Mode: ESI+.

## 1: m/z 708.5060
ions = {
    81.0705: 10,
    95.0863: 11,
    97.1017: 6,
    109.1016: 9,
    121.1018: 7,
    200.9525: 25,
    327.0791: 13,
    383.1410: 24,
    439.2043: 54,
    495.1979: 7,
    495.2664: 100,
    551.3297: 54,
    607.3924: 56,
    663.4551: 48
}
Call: Low-mass fragments fit 121.1018 C9H13+, 109.1016 C8H13+, 97.1017 C7H13+, 95.0863 C7H11+, 81.0705 C6H9+. No confident formula. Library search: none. It comes off at 11.2 min.

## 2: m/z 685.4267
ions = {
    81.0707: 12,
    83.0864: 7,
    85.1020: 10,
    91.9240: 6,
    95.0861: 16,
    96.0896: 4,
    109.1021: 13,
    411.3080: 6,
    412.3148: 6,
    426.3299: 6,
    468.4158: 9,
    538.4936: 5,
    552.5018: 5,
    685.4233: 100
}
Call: Low-mass fragments fit 109.1021 C8H13+, 95.0861 C7H11+, 85.1020 C6H13+, 83.0864 C6H11+, 81.0707 C6H9+. No confident formula. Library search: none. It comes off at 11.3 min.

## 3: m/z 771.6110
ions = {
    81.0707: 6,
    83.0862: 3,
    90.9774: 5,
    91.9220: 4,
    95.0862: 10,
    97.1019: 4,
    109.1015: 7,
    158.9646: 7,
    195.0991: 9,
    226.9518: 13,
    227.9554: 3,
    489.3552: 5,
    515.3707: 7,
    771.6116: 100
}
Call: Low-mass fragments fit 109.1015 C8H13+, 97.1019 C7H13+, 95.0862 C7H11+, 83.0862 C6H11+, 81.0707 C6H9+. No confident formula. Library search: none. It comes off at 11.3 min.

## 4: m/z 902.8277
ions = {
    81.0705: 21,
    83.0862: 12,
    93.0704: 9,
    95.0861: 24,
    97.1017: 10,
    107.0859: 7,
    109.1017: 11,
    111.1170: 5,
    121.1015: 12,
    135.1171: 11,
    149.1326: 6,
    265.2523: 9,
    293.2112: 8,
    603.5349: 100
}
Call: Low-mass fragments fit 149.1326 C11H17+, 135.1171 C10H15+, 121.1015 C9H13+, 109.1017 C8H13+, 107.0859 C8H11+, 97.1017 C7H13+, 95.0861 C7H11+, 93.0704 C7H9+, 83.0862 C6H11+, 81.0705 C6H9+. No confident formula. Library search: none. It comes off at 11.4 min.

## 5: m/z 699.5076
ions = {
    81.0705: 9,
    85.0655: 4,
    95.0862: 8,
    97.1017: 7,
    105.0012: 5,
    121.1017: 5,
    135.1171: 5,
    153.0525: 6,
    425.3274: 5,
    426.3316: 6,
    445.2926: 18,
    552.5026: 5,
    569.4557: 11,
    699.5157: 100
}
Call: Low-mass fragments fit 135.1171 C10H15+, 121.1017 C9H13+, 97.1017 C7H13+, 95.0862 C7H11+, 85.0655 C5H9O+, 81.0705 C6H9+. No confident formula. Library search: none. It comes off at 11.4 min.

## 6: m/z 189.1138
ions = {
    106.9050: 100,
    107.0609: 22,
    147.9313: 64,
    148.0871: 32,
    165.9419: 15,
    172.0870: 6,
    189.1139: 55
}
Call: Ion formula probably C10H13N4+. May be an in-source fragment. Much of the strong signal is not assigned to this ion. It comes off at 11.5 min.

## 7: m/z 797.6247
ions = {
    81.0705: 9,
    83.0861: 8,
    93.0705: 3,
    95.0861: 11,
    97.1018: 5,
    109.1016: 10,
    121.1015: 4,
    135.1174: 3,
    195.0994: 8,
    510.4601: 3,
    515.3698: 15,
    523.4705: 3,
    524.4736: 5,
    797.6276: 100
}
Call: Low-mass fragments fit 135.1174 C10H15+, 121.1015 C9H13+, 109.1016 C8H13+, 97.1018 C7H13+, 95.0861 C7H11+, 93.0705 C7H9+, 83.0861 C6H11+, 81.0705 C6H9+. No confident formula. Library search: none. It comes off at 11.5 min.

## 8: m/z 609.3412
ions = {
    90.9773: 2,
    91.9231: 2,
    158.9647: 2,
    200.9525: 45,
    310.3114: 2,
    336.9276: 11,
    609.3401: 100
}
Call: The ion is C34H50NaO8+. Another ion of the same compound would help confirm this. It comes off at 11.7 min.

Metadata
Instrument: Q Exactive
Study design: Mice were fed a normal, iron-enriched (0.6% Fe) or iron-depleted diet for about three months. Fecal metabolites were tracked over time to see how dietary iron changes the gut metabolome.
This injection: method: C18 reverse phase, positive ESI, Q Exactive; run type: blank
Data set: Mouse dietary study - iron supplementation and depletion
Keywords: Dietary study, iron, metals
